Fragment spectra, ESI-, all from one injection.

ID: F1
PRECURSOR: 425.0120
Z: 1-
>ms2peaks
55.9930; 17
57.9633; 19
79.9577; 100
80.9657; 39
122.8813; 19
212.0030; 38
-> Ion formula probably C16H13N2O8S2-. Confidence 0.81. It comes off at 4.9 min. Energy setting: 53.
Annotated peaks: 212.0030 = C8H6NO4S- | 80.9657 = HO3S-

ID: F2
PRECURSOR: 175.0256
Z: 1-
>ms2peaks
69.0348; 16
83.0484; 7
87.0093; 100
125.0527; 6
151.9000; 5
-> Ion formula probably C6H7O6-. Confidence 0.86. It comes off at 4.8 min. Energy setting: 53.
Annotated peaks: 87.0093 = C3H3O3- loss of C3H4O3 | 69.0348 = C4H5O-

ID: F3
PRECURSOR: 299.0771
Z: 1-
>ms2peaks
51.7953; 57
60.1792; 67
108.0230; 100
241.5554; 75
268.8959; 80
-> Ion formula probably C13H15O8-. This scan alone may not settle the call. Much of the strong signal is not assigned to this ion. It comes off at 4.9 min. Energy setting: 53.

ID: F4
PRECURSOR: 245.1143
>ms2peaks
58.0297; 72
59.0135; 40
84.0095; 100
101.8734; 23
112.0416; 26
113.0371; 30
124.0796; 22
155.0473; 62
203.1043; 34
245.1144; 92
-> Mass differences fit C2H2O to 203.1043. No formula scored well. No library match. The spectrum may be mixed. It comes off at 5.1 min. Energy setting: 53.

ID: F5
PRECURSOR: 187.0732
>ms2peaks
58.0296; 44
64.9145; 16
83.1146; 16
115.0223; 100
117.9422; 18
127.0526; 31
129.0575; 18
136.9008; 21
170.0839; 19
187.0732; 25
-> Mass differences fit C2H4O2 to 127.0526. No formula scored well. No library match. The spectrum may be mixed. It comes off at 5.0 min. Energy setting: 53.

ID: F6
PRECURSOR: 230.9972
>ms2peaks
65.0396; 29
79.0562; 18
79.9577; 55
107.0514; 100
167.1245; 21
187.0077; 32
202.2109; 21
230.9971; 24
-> Likely 3-Hydroxyphenylaceitic acid sulfate, O=C(O)Cc1cccc(OS(=O)(=O)O)c1 (C8H8O6S, [M-H]-). Confidence 0.77. It comes off at 4.9 min. Energy setting: 53.
Annotated peaks: 230.9971 = C8H7O6S- precursor | 187.0077 = C7H7O4S- loss of CO2 | 107.0514 = C7H7O- | 79.0562 = C6H7- | 65.0396 = C5H5-
Ranked candidates for C8H8O6S [M-H]-: 3-Hydroxyphenylaceitic acid sulfate, O=C(O)Cc1cccc(OS(=O)(=O)O)c1, p=0.77 | none of these, p=0.23

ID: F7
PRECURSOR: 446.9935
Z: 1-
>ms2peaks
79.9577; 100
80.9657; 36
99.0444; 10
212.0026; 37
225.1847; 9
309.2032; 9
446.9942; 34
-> Likely inorganic or metal-containing ion. Confidence 0.80. It comes off at 4.9 min. Energy setting: 53.

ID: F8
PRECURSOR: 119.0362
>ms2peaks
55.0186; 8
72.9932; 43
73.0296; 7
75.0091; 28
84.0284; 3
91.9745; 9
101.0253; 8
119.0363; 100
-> Mass differences fit H2O to 101.0253. No formula scored well. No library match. It comes off at 4.9 min. Energy setting: 53.

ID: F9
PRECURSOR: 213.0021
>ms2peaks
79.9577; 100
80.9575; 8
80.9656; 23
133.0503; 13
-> Likely inorganic or metal-containing ion. Confidence 0.80. The spectrum may be mixed. It comes off at 4.7 min. Energy setting: 53.

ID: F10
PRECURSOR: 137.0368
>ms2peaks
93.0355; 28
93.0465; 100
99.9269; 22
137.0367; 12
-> Ion formula probably C6H5N2O2-. Confidence 0.81. The spectrum may be mixed. It comes off at 4.7 min. Energy setting: 53.
Annotated peaks: 137.0367 = C6H5N2O2- precursor | 93.0465 = C5H5N2- loss of CO2

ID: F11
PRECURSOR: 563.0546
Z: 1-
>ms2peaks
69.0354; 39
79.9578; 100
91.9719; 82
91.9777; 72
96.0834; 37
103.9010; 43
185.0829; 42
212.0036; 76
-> Likely inorganic or metal-containing ion. Confidence 0.80. It comes off at 4.7 min. Energy setting: 53.

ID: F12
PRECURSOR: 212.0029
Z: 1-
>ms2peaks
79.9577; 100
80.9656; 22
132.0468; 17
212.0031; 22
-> Likely inorganic or metal-containing ion. Confidence 0.80. It comes off at 4.9 min. Energy setting: 53.

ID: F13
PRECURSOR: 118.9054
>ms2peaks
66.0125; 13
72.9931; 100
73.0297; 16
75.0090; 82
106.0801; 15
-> No formula scored well. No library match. The spectrum may be mixed. It comes off at 4.7 min. Energy setting: 53.

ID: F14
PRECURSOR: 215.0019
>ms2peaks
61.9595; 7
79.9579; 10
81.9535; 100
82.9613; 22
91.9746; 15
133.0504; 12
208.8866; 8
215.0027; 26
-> Likely inorganic or metal-containing ion. Confidence 0.80. It comes off at 4.7 min. Energy setting: 53.

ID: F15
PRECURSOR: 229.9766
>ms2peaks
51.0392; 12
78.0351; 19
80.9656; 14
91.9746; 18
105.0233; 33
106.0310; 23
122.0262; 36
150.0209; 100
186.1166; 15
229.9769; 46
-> Mass differences fit SO3 to 150.0209. No formula scored well. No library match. It comes off at 4.6 min. Energy setting: 53.

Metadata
Source: Rattus norvegicus
Mass spectrometer: Thermo Q Exactive Orbitrap
Sample metadata: material: serum; time: 3 weeks treatment; dose: 15 mg/kg/day; treatment: fluoxetine; health: chronic social isolation (depression model); chromatography: HILIC; SeQuant ZIC-HILIC (150 x 2.1mm,5um)
Project: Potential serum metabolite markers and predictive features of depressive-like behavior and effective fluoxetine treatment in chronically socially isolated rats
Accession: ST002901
